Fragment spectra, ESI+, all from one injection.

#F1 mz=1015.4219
strong (>30%): 1015.4203 [C53H59N8O13+ (precursor)] 868.3479 987.4233 [C52H59N8O12+ (CO lost)] 209.0920 [C10H13N2O3+]
medium (5-30%): 840.3546 505.2064 356.1618 888.3492 871.3312 477.2122 741.2868 822.3427 342.1443 [C18H20N3O4+] 136.0757 [C8H10NO+]
Identity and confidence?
Ion formula probably C53H59N8O13+. Retention 313 s.

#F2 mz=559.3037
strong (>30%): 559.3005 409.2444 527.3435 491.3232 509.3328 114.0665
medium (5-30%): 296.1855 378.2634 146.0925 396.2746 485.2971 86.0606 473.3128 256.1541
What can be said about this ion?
Fragments with one fitting formula: 146.0925 C5H12N3O2+, 86.0606 C4H8NO+. Formula: undetermined. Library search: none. Retention 313 s.

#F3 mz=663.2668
strong (>30%): 505.1842 473.1582 474.1671 [C26H24N3O6+] 506.1925 [C27H28N3O7+]
medium (5-30%): 472.1507 [C26H22N3O6+] 460.1895 504.1767 [C27H26N3O7+] 442.1765 [C26H24N3O4+] 523.1952 [C29H31O9+] 613.2302 [C33H33N4O8+ (CH6O2 lost)] 645.2531 [C34H37N4O9+ (H2O lost)] 492.1779 [C26H26N3O7+] 355.1292 [C19H19N2O5+] 488.1829 [C27H26N3O6+]
Annotation?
Ion formula probably C34H39N4O10+. Retention 317 s.

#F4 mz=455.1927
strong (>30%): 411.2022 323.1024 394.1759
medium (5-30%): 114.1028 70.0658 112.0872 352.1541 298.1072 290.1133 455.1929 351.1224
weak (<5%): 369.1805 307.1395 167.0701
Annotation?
Mass differences fit CO2 to 411.2022. Fragments with one fitting formula: 70.0658 C4H8N+. Candidate ion formulas, none certain: C23H27N4O6+ 0.33. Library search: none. Retention 325 s.

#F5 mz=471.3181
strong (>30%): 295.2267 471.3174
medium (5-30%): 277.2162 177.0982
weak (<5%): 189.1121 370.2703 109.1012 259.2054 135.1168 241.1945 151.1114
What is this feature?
Candidate ion formulas, none certain: C23H43N4O6+ 0.27. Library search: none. Retention 328 s.

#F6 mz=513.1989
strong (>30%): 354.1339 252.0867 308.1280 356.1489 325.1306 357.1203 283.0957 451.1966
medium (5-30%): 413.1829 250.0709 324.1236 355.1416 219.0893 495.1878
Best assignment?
Ion formula probably C24H33O12+. This scan alone may not settle the call. Retention 328 s.

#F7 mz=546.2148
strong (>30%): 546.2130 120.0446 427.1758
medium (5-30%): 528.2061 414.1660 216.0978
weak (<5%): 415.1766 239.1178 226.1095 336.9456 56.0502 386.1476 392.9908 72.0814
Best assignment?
Mass differences fit H2O to 528.2061. Fragments with one fitting formula: 56.0502 C3H6N+. Formula: undetermined. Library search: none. Retention 329 s.

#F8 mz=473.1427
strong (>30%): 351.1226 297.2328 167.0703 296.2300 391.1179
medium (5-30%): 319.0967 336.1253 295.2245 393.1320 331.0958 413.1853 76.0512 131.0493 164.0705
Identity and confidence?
Ion formula probably C22H26NaO10+. This scan alone may not settle the call. Retention 330 s.

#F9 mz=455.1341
strong (>30%): 351.1225 [C21H19O5+] 167.0702 [C9H11O3+] 319.0962 [C20H15O4+] 391.1176 [C23H19O6+ (CH2O2 + H2O lost)] 411.1402
medium (5-30%): 331.0962 [C21H15O4+] 359.0916 [C22H15O5+ (C2H8O4 lost)] 393.1329 [C23H21O6+ (CH2O3 lost)] 419.1123 [C24H19O7+ (2 H2O lost)] 379.1180 [C22H19O6+ (C2H4O3 lost)] 381.1331 [C22H21O6+ (C2H2O3 lost)] 411.1995 191.0701 [C11H11O3+] 376.0934
Which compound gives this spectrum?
Ion formula probably C24H23O9+. Retention 330 s.

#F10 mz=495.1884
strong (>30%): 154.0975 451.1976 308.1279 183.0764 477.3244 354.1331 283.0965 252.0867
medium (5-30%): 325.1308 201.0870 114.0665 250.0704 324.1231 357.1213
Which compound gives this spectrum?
Mass differences fit CO2 to 451.1976. Fragments with one fitting formula: 154.0975 C7H12N3O+. Formula: undetermined. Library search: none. Retention 343 s.

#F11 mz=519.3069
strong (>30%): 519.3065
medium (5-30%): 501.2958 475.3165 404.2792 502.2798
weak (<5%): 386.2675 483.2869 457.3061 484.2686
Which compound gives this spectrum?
Mass differences fit NH3 to 502.2798, H2O to 501.2958, CO2 to 475.3165. Candidate ion formulas, none certain: C28H43N2O7+ 0.78. Under C28H43N2O7+: peaks explained: 502.2798 C28H40NO7+, 501.2958 C28H41N2O6+, 484.2686 C28H38NO6+, 483.2869 C28H39N2O5+, 475.3165 C27H43N2O5+, 457.3061 C27H41N2O4+, 404.2792 C24H38NO4+, 386.2675 C24H36NO3+. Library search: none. Retention 346 s.

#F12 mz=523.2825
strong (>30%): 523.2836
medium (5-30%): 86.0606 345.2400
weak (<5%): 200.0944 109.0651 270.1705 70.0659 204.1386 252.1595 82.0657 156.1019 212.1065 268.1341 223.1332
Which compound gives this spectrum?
Fragments with one fitting formula: 109.0651 C7H9O+, 86.0606 C4H8NO+, 82.0657 C5H8N+, 70.0659 C4H8N+. Often a marker: 70.0659 (proline immonium); isomers are possible. Candidate ion formulas, none certain: C27H43N2O6S+ 0.11. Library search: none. Retention 351 s.

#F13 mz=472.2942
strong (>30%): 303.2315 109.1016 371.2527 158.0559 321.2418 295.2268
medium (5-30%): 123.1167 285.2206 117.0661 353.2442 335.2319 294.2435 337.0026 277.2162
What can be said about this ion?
Fragments with one fitting formula: 123.1167 C9H15+, 117.0661 C4H9N2O2+, 109.1016 C8H13+. Formula: undetermined. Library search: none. Retention 370 s.

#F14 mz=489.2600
strong (>30%): 120.0810 [C8H10N+] 166.0863 [C9H12NO2+] 186.0913 [C12H12NO+] 295.1288 [C14H19N2O5+] 232.0965 [C13H14NO3+] 277.1182 [C14H17N2O4+]
medium (5-30%): 195.1380 [C12H19O2+] 84.0449 [C4H6NO+] 130.0500 [C5H8NO3+] 324.1814 [C17H26NO5+] 102.0552 [C4H8NO2+] 489.2634 [C26H37N2O7+ (precursor)] 296.1859 [C16H26NO4+] 212.1647 [C12H22NO2+]
What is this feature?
Ion C26H37N2O7+, likely [M+H]+ of C26H36N2O7; structure open. Retention 372 s.

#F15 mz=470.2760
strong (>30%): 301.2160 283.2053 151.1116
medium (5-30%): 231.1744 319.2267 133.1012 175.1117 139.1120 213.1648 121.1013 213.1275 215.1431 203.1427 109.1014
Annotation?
Fragments with one fitting formula: 139.1120 C9H15O+, 133.1012 C10H13+, 121.1013 C9H13+, 109.1014 C8H13+. Formula: undetermined. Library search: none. Retention 382 s.

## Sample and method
Sample origin: Indigofera suffruticosa
Mass spectrometer: Orbitrap Fusion
Setting: botanical garden, adult live plants
Title: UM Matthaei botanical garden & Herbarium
